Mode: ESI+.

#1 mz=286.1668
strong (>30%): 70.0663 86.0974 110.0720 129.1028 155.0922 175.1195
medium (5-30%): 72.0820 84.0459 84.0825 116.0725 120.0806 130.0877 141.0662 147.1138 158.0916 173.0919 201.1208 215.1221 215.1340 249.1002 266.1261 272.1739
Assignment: Best ion formula, uncertain: C15H20N5O+. This ion alone may not settle the call. Some main peaks are unassigned, so the spectrum may be mixed. tR 0.7 min.

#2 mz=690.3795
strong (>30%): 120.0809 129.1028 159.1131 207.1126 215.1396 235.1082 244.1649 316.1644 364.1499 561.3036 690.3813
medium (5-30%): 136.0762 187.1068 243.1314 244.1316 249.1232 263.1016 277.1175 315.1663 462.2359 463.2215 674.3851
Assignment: Low-mass fragments fit 159.1131 C7H15N2O2+. tR 3.8 min.

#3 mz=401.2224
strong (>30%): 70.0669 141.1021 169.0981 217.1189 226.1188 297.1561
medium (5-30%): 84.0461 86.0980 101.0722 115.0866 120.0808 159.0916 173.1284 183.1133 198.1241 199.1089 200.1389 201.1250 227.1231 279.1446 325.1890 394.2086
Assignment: Low-mass fragments fit 173.1284 C8H17N2O2+, 159.0916 C10H11N2+, 141.1021 C7H13N2O+, 115.0866 C5H11N2O+. tR 2.5 min.

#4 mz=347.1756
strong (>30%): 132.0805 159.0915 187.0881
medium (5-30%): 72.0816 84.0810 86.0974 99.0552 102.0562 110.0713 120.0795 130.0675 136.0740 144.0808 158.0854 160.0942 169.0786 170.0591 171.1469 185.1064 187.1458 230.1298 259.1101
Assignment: Low-mass fragments fit 159.0915 C10H11N2+, 144.0808 C10H10N+, 132.0805 C9H10N+, 110.0713 C5H8N3+, 99.0552 C4H7N2O+, 84.0810 C5H10N+. tR 2.0 min.

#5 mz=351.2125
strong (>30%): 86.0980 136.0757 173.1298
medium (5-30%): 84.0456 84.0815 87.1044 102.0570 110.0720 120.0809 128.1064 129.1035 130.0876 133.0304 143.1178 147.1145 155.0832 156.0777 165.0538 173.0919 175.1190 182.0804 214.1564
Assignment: Low-mass fragments fit 173.0919 C7H13N2O3+, 143.1178 C7H15N2O+, 84.0815 C5H10N+. tR 2.3 min.

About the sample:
Source: Mus musculus
MS platform: impact
Study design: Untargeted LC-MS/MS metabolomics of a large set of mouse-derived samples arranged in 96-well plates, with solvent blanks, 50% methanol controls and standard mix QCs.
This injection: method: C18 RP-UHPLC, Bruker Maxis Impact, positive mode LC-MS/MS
